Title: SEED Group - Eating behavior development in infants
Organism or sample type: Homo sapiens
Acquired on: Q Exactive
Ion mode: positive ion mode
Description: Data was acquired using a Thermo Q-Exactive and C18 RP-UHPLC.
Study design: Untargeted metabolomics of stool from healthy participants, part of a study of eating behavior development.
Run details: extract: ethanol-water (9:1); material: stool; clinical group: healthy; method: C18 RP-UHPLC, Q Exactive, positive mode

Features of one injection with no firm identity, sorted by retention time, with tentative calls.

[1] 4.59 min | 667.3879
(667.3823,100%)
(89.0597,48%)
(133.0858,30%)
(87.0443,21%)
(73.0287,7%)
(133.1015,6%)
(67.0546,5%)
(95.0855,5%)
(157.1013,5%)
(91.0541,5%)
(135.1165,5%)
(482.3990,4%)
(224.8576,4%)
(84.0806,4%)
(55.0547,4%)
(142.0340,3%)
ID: Fragments with one fitting formula: 157.1013 C12H13+, 135.1165 C10H15+, 95.0855 C7H11+, 91.0541 C7H7+, 89.0597 C4H9O2+, 87.0443 C4H7O2+, 84.0806 C5H10N+, 73.0287 C3H5O2+, 67.0546 C5H7+, 55.0547 C4H7+. Often a marker: 89.0597 (polyethylene glycol unit); isomers are possible.

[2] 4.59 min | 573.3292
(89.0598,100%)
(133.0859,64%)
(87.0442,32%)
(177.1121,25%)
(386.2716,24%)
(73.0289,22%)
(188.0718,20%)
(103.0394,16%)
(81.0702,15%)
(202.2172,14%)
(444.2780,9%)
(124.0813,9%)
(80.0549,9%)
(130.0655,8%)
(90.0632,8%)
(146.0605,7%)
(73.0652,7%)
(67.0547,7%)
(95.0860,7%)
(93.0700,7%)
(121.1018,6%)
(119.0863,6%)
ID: Fragments with one fitting formula: 130.0655 C9H8N+, 121.1018 C9H13+, 103.0394 C4H7O3+, 95.0860 C7H11+, 93.0700 C7H9+, 89.0598 C4H9O2+, 87.0442 C4H7O2+, 81.0702 C6H9+, 73.0652 C4H9O+, 73.0289 C3H5O2+, 67.0547 C5H7+. Often a marker: 89.0598 (polyethylene glycol unit); isomers are possible.

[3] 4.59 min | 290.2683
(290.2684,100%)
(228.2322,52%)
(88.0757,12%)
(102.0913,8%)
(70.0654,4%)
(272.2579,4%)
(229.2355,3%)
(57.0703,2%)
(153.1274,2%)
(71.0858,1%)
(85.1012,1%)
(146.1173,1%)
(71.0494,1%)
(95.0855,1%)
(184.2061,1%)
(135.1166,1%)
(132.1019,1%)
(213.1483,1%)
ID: Likely 2-[decyl-[2-(2-hydroxyethoxy)ethyl]amino]ethanol, CCCCCCCCCCN(CCO)CCOCCO or a close isomer (C16H35NO3, [M+H]+). Likely class: Organonitrogen compounds.
Assigned peaks: 57.0703 C4H9+; 70.0654 C4H8N+; 88.0757 C4H10NO+; 102.0913 C5H12NO+; 228.2322 C14H30NO+ (loss of C2H6O2); 272.2579 C16H34NO2+ (loss of H2O); 290.2684 C16H36NO3+ precursor
Chance of each structure for C16H35NO3 [M+H]+: 2-[decyl-[2-(2-hydroxyethoxy)ethyl]amino]ethanol, CCCCCCCCCCN(CCO)CCOCCO (0.73); none of these (0.27)

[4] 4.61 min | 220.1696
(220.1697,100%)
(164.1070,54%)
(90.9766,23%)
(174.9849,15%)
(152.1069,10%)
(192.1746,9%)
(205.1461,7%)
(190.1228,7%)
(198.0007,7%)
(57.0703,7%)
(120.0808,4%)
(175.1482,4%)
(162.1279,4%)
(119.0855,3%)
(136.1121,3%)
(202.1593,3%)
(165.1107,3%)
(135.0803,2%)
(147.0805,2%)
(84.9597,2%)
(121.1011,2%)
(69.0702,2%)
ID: C14H22NO+; most likely C14H21NO as [M+H]+. No structure assigned.
Assigned peaks: 57.0703 C4H9+; 119.0855 C9H11+; 120.0808 C8H10N+; 121.1011 C9H13+ (loss of C5H9NO); 135.0803 C9H11O+ (loss of C5H11N); 136.1121 C9H14N+ (loss of C5H8O); 147.0805 C10H11O+ (loss of C4H11N); 152.1069 C9H14NO+ (loss of C5H8); 162.1279 C11H16N+ (loss of C3H6O); 164.1070 C10H14NO+ (loss of C4H8); 175.1482 C13H19+ (loss of CH3NO); 190.1228 C12H16NO+ (loss of C2H6); 192.1746 C13H22N+ (loss of CO); 202.1593 C14H20N+ (loss of H2O); 205.1461 C13H19NO+•; 220.1697 C14H22NO+ precursor

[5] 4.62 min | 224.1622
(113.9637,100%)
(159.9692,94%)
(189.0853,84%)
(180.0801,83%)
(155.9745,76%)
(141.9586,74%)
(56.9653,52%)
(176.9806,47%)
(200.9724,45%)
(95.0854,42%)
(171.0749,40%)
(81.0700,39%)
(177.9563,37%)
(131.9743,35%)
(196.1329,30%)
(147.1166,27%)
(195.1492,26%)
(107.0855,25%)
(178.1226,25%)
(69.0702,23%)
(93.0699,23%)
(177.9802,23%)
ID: Ion formula probably C11H23NNaO2+. This ion alone may not settle the call. Some main peaks are unassigned, so the spectrum may be mixed.

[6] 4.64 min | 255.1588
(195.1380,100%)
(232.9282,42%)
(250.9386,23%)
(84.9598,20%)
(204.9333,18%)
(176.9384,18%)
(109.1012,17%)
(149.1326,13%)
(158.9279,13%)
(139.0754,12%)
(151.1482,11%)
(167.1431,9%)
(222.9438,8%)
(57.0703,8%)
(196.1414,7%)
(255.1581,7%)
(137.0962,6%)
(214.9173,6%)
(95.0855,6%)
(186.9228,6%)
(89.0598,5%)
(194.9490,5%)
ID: C14H23O4+; most likely C14H22O4 as [M+H]+. No structure assigned.
Assigned peaks: 57.0703 C4H9+; 95.0855 C7H11+; 109.1012 C8H13+; 137.0962 C9H13O+; 139.0754 C8H11O2+; 149.1326 C11H17+; 151.1482 C11H19+; 167.1431 C11H19O+ (loss of C3H4O3); 195.1380 C12H19O2+ (loss of C2H4O2); 255.1581 C14H23O4+ precursor

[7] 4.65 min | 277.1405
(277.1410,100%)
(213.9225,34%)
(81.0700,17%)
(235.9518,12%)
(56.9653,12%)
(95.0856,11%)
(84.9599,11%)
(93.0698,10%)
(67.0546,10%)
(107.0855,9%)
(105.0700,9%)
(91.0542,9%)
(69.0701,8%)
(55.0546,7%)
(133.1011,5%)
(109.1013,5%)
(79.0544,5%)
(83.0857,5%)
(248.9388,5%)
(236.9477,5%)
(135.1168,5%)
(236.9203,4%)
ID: C14H22NaO4+; most likely C14H22O4 as [M+Na]+. No structure assigned. This scan alone may not settle the call.
Assigned peaks: 55.0546 C4H7+; 67.0546 C5H7+; 69.0701 C5H9+; 79.0544 C6H7+; 81.0700 C6H9+; 83.0857 C6H11+; 91.0542 C7H7+; 93.0698 C7H9+; 95.0856 C7H11+; 105.0700 C8H9+; 107.0855 C8H11+; 109.1013 C8H13+; 135.1168 C10H15+; 277.1410 C14H22NaO4+ precursor

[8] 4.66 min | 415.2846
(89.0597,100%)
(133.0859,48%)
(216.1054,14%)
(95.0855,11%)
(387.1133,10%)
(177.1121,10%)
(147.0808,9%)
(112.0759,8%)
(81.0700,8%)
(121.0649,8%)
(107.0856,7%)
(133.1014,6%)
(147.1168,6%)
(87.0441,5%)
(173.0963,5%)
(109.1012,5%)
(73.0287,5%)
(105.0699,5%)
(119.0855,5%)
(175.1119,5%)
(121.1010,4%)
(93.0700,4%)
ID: Ion formula probably C26H39O4+. This scan alone may not settle the call.
Assigned peaks: 73.0287 C3H5O2+; 81.0700 C6H9+; 87.0441 C4H7O2+; 93.0700 C7H9+; 95.0855 C7H11+; 105.0699 C8H9+; 107.0856 C8H11+; 109.1012 C8H13+; 119.0855 C9H11+; 121.0649 C8H9O+; 121.1010 C9H13+; 147.0808 C10H11O+; 147.1168 C11H15+; 173.0963 C12H13O+; 175.1119 C12H15O+

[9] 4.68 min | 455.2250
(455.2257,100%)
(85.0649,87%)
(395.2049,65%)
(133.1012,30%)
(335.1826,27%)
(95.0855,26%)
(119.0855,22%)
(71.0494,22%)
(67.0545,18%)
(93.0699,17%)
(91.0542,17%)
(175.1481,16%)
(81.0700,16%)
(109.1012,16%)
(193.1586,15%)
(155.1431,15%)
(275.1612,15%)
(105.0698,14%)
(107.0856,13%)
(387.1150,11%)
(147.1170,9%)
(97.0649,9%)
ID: C21H36NaO9+; most likely C21H36O9 as [M+Na]+. No structure assigned.
Assigned peaks: 67.0545 C5H7+; 71.0494 C4H7O+; 81.0700 C6H9+; 85.0649 C5H9O+; 91.0542 C7H7+; 93.0699 C7H9+; 95.0855 C7H11+; 97.0649 C6H9O+; 105.0698 C8H9+; 107.0856 C8H11+; 109.1012 C8H13+; 119.0855 C9H11+; 147.1170 C11H15+; 155.1431 C10H19O+; 175.1481 C13H19+; 193.1586 C13H21O+; 275.1612 C15H24NaO3+; 335.1826 C17H28NaO5+; 395.2049 C19H32NaO7+ (loss of C2H4O2); 455.2257 C21H36NaO9+ precursor

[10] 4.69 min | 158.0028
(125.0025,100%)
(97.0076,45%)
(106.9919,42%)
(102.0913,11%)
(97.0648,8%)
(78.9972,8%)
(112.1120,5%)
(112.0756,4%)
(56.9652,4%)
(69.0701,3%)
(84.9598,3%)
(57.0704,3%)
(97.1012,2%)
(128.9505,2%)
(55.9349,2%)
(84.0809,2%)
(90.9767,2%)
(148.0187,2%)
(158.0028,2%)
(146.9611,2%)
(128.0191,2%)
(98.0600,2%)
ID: No annotation.

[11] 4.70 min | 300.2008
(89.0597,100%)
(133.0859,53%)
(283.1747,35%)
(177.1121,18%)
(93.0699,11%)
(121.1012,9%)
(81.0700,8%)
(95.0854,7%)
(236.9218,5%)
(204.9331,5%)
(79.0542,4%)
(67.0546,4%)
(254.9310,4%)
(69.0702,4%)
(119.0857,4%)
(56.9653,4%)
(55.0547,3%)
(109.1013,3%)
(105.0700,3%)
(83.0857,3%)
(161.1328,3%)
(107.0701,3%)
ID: [M+NH4]+ of C12H26O7, probably Hexaethylene glycol, OCCOCCOCCOCCOCCOCCO. Likely class: Organooxygen compounds.
Assigned peaks: 79.0542 C6H7+; 81.0700 C6H9+; 89.0597 C4H9O2+ from *CCOCCO; 93.0699 C7H9+; 95.0854 C7H11+; 121.1012 C9H13+; 283.1747 C12H27O7+ (loss of NH3)
Chance of each structure for C12H26O7 [M+NH4]+: Hexaethylene glycol, OCCOCCOCCOCCOCCOCCO (0.88); none of these (0.12)

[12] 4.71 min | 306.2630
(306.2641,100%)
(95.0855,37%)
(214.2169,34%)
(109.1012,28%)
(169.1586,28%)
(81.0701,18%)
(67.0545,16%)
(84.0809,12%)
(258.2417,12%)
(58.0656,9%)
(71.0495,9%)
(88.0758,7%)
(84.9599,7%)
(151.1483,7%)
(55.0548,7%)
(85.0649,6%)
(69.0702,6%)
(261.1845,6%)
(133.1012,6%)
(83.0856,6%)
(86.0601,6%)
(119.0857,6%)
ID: Ion formula probably C16H36NO4+. This scan alone may not settle the call.
Assigned peaks: 55.0548 C4H7+; 58.0656 C3H8N+; 67.0545 C5H7+; 69.0702 C5H9+; 71.0495 C4H7O+; 81.0701 C6H9+; 83.0856 C6H11+; 84.0809 C5H10N+; 85.0649 C5H9O+; 86.0601 C4H8NO+; 88.0758 C4H10NO+; 95.0855 C7H11+; 109.1012 C8H13+; 119.0857 C9H11+; 151.1483 C11H19+; 214.2169 C13H28NO+ (loss of C3H8O3); 258.2417 C15H32NO2+ (loss of CH4O2); 306.2641 C16H36NO4+ precursor
Chance of each structure for C16H35NO4 [M+H]+: 3-[decyl(2,3-dihydroxypropyl)amino]propane-1,2-diol, CCCCCCCCCCN(CC(O)CO)CC(O)CO (0.07); CCCCCCCCCC[N+]([O-])(CCO)CCOCCO (in silico) (0.05); none of these (0.88)

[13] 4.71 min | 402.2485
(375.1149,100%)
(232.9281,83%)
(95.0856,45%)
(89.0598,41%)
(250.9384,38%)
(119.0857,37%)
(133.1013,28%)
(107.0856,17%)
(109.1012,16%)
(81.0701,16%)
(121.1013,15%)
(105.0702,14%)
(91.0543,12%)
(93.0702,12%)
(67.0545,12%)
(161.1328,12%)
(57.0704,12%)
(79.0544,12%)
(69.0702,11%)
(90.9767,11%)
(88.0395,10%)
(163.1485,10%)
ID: Ion formula probably C20H36NO7+. This scan alone may not settle the call.
Assigned peaks: 57.0704 C4H9+; 67.0545 C5H7+; 69.0702 C5H9+; 79.0544 C6H7+; 81.0701 C6H9+; 89.0598 C4H9O2+; 91.0543 C7H7+; 93.0702 C7H9+; 95.0856 C7H11+; 105.0702 C8H9+; 107.0856 C8H11+; 109.1012 C8H13+; 119.0857 C9H11+; 121.1013 C9H13+; 161.1328 C12H17+; 163.1485 C12H19+

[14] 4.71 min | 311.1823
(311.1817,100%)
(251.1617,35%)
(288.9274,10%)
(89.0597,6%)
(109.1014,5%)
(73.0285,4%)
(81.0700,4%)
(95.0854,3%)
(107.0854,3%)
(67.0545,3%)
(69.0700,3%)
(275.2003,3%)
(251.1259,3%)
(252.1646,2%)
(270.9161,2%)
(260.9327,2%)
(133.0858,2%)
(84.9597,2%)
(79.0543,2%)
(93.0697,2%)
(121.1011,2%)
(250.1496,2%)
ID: C15H28NaO5+; most likely C15H28O5 as [M+Na]+. No structure assigned.
Assigned peaks: 67.0545 C5H7+; 69.0700 C5H9+; 73.0285 C3H5O2+; 79.0543 C6H7+; 81.0700 C6H9+; 89.0597 C4H9O2+; 93.0697 C7H9+; 95.0854 C7H11+; 107.0854 C8H11+; 109.1014 C8H13+; 121.1011 C9H13+; 251.1259 C12H20NaO4+ (loss of C3H8O); 251.1617 C13H24NaO3+ (loss of C2H4O2); 311.1817 C15H28NaO5+ precursor

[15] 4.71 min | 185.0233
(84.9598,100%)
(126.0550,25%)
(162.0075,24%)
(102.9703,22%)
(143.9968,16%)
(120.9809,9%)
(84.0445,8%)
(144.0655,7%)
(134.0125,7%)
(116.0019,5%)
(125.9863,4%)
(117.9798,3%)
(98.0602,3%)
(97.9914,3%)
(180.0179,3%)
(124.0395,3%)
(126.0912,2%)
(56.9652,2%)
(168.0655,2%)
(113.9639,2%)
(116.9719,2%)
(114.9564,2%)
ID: Reads as calcium adduct ion (CaC5H9N2O3+).
